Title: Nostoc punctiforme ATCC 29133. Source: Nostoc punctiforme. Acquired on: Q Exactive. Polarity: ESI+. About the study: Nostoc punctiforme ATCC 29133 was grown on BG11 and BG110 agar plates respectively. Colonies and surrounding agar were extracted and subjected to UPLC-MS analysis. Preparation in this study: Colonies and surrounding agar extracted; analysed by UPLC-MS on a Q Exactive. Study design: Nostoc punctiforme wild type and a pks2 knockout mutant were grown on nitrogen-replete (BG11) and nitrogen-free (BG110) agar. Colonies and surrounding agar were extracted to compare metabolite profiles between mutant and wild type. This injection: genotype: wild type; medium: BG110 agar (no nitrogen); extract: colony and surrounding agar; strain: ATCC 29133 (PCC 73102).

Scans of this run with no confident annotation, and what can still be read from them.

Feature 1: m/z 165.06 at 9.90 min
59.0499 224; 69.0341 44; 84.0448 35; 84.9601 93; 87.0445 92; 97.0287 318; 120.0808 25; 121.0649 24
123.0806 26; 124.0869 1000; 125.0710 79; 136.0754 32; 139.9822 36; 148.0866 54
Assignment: Fragments with one fitting formula: 87.0445 C4H7O2+, 59.0499 C3H7O+.

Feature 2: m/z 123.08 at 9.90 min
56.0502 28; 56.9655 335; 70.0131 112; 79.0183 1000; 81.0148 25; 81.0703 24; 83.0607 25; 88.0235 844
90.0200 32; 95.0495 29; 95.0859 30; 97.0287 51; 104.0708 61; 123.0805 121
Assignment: Fragments with one fitting formula: 79.0183 C5H3O+.

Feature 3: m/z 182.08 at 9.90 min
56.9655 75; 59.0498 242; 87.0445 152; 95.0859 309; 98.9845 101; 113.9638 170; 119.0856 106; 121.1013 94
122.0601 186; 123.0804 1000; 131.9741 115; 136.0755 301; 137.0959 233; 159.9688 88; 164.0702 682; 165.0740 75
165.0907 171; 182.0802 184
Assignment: Fragments with one fitting formula: 122.0601 C7H8NO+, 119.0856 C9H11+, 95.0859 C7H11+, 87.0445 C4H7O2+, 59.0498 C3H7O+.

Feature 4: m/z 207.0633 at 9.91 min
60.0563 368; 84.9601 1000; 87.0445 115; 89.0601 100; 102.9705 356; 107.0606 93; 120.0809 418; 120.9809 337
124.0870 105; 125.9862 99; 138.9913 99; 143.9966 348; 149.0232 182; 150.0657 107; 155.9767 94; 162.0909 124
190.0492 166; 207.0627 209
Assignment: Fragments with one fitting formula: 124.0870 C6H10N3+, 89.0601 C4H9O2+, 87.0445 C4H7O2+.

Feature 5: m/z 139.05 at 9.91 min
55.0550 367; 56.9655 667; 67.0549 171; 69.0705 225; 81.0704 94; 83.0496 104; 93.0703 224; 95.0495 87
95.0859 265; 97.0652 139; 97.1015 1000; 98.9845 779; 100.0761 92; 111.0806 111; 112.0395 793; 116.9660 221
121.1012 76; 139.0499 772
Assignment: Fragments with one fitting formula: 112.0395 C5H6NO2+, 95.0495 C6H7O+, 83.0496 C5H7O+, 67.0549 C5H7+, 55.0550 C4H7+.

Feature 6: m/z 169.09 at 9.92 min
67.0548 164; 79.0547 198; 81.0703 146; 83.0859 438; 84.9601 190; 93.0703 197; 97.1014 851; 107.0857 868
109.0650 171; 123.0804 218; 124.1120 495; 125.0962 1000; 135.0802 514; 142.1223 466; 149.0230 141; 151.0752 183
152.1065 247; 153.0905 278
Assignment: Fragments with one fitting formula: 124.1120 C8H14N+.

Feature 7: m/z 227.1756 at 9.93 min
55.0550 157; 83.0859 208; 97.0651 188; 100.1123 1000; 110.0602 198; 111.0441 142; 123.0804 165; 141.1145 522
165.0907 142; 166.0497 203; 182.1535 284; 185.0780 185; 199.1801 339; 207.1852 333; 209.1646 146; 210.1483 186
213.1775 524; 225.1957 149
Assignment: Fragments with one fitting formula: 111.0441 C6H7O2+, 110.0602 C6H8NO+, 100.1123 C6H14N+, 97.0651 C6H9O+, 83.0859 C6H11+, 55.0550 C4H7+.

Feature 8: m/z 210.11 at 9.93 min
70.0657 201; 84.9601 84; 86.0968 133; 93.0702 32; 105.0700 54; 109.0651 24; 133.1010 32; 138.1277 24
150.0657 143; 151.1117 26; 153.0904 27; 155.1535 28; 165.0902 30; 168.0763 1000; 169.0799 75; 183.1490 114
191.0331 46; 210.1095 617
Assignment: Fragments with one fitting formula: 86.0968 C5H12N+, 70.0657 C4H8N+. Often a marker: 70.0657 (proline immonium); isomers are possible.

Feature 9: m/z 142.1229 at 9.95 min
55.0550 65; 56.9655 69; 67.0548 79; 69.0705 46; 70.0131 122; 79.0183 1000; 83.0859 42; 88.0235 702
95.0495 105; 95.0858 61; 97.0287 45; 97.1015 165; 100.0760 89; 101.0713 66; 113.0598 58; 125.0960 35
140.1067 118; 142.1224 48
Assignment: Fragments with one fitting formula: 100.0760 C5H10NO+, 97.1015 C7H13+, 95.0858 C7H11+, 67.0548 C5H7+, 55.0550 C4H7+.

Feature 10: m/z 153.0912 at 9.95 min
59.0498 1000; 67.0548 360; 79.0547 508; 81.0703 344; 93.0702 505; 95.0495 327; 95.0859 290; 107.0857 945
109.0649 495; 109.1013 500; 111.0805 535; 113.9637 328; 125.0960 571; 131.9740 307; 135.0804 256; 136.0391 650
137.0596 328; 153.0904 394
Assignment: Fragments with one fitting formula: 111.0805 C7H11O+, 109.1013 C8H13+, 109.0649 C7H9O+, 107.0857 C8H11+, 95.0859 C7H11+, 95.0495 C6H7O+, 93.0702 C7H9+, 81.0703 C6H9+, 79.0547 C6H7+, 67.0548 C5H7+, 59.0498 C3H7O+.

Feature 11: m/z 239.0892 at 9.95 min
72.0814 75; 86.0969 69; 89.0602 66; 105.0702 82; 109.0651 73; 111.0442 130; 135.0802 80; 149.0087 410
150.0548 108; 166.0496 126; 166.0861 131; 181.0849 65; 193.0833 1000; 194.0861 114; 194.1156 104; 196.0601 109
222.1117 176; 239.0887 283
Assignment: Fragments with one fitting formula: 111.0442 C6H7O2+, 109.0651 C7H9O+, 89.0602 C4H9O2+, 86.0969 C5H12N+, 72.0814 C4H10N+.

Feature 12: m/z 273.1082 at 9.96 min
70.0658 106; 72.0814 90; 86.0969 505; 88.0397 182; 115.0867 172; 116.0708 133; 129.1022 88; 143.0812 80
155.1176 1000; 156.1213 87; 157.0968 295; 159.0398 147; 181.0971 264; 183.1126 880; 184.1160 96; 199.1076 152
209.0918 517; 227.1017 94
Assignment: Fragments with one fitting formula: 143.0812 C6H11N2O2+, 116.0708 C5H10NO2+, 115.0867 C5H11N2O+, 88.0397 C3H6NO2+, 86.0969 C5H12N+, 72.0814 C4H10N+, 70.0658 C4H8N+. Often a marker: 86.0969 (leucine or isoleucine immonium); isomers are possible.

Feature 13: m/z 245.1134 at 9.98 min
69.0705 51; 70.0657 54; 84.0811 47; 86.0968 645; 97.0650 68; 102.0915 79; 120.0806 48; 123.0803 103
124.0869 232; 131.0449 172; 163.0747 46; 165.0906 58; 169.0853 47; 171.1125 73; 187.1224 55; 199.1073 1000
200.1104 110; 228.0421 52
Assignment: Fragments with one fitting formula: 124.0869 C6H10N3+, 102.0915 C5H12NO+, 97.0650 C6H9O+, 86.0968 C5H12N+, 70.0657 C4H8N+, 69.0705 C5H9+. Often a marker: 86.0968 (leucine or isoleucine immonium); isomers are possible.

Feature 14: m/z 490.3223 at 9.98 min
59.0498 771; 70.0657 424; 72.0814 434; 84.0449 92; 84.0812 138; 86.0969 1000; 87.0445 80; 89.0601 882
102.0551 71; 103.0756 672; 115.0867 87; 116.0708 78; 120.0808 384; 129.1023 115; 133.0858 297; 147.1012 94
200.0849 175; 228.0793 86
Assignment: Fragments with one fitting formula: 120.0808 C8H10N+, 116.0708 C5H10NO2+, 115.0867 C5H11N2O+, 103.0756 C5H11O2+, 102.0551 C4H8NO2+, 89.0601 C4H9O2+, 87.0445 C4H7O2+, 86.0969 C5H12N+, 84.0812 C5H10N+, 84.0449 C4H6NO+, 72.0814 C4H10N+, 70.0657 C4H8N+, 59.0498 C3H7O+. Often a marker: 120.0808 (phenylalanine immonium), 89.0601 (polyethylene glycol unit), 86.0969 (leucine or isoleucine immonium); isomers are possible.

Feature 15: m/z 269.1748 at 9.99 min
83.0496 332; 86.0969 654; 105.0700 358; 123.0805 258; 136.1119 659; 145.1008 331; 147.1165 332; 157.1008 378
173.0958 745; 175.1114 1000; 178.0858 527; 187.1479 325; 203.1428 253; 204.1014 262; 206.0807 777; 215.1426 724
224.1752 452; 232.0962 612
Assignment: Fragments with one fitting formula: 147.1165 C11H15+, 136.1119 C9H14N+, 123.0805 C8H11O+, 105.0700 C8H9+, 86.0969 C5H12N+, 83.0496 C5H7O+. Often a marker: 86.0969 (leucine or isoleucine immonium); isomers are possible.

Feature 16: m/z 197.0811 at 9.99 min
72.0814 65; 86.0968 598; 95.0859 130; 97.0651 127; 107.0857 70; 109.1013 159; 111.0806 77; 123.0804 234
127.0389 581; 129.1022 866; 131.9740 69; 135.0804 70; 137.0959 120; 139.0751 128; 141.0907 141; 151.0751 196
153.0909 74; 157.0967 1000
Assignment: Fragments with one fitting formula: 111.0806 C7H11O+, 109.1013 C8H13+, 107.0857 C8H11+, 97.0651 C6H9O+, 95.0859 C7H11+.

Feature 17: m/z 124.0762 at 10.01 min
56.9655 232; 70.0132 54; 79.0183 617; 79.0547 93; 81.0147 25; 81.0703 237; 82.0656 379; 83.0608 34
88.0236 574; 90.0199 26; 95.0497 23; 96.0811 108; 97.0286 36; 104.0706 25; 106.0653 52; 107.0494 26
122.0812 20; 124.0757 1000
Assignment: Fragments with one fitting formula: 106.0653 C7H8N+, 96.0811 C6H10N+, 83.0608 C4H7N2+, 82.0656 C5H8N+, 81.0703 C6H9+, 79.0547 C6H7+, 79.0183 C5H3O+.

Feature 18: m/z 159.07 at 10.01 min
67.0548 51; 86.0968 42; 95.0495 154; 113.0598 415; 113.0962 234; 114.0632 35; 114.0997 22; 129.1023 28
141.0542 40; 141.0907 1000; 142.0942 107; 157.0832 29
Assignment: Fragments with one fitting formula: 113.0962 C7H13O+, 67.0548 C5H7+.

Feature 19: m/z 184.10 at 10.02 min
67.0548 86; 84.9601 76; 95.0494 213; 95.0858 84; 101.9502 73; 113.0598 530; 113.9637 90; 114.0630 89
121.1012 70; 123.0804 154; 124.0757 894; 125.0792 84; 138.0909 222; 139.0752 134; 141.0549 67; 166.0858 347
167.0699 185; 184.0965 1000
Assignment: Fragments with one fitting formula: 121.1012 C9H13+.

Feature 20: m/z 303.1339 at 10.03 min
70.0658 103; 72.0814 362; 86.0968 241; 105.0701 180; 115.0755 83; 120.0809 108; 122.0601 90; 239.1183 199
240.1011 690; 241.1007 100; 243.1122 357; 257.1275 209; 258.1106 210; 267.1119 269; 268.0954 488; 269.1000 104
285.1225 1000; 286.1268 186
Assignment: Fragments with one fitting formula: 122.0601 C7H8NO+, 120.0809 C8H10N+, 115.0755 C6H11O2+, 105.0701 C8H9+, 86.0968 C5H12N+, 72.0814 C4H10N+, 70.0658 C4H8N+. Often a marker: 86.0968 (leucine or isoleucine immonium); isomers are possible.

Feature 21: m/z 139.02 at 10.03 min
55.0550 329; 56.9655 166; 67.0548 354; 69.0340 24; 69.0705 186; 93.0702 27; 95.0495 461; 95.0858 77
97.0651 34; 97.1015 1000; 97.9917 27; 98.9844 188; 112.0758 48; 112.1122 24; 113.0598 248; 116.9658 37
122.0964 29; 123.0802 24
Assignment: Fragments with one fitting formula: 67.0548 C5H7+.

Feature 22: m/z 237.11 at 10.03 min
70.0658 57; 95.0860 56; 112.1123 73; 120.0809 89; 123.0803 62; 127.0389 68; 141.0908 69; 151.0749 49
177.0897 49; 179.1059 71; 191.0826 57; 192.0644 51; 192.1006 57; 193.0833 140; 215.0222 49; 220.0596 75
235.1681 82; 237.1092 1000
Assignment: Fragments with one fitting formula: 120.0809 C8H10N+, 95.0860 C7H11+, 70.0658 C4H8N+. Often a marker: 120.0809 (phenylalanine immonium), 70.0658 (proline immonium); isomers are possible.

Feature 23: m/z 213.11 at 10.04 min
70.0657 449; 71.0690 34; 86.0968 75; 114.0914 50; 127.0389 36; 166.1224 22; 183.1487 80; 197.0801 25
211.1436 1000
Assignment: Fragments with one fitting formula: 70.0657 C4H8N+. Often a marker: 70.0657 (proline immonium); isomers are possible.

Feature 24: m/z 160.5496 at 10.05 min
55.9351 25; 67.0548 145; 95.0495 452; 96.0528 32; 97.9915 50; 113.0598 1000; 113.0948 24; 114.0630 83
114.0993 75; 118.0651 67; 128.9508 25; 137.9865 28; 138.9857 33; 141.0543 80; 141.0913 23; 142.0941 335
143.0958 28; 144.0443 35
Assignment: Unassigned.

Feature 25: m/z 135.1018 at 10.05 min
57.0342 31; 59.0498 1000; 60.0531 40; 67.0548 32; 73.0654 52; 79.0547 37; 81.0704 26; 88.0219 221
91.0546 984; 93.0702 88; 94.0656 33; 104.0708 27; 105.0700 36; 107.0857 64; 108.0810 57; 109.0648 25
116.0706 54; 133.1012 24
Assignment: Fragments with one fitting formula: 73.0654 C4H9O+, 59.0498 C3H7O+.
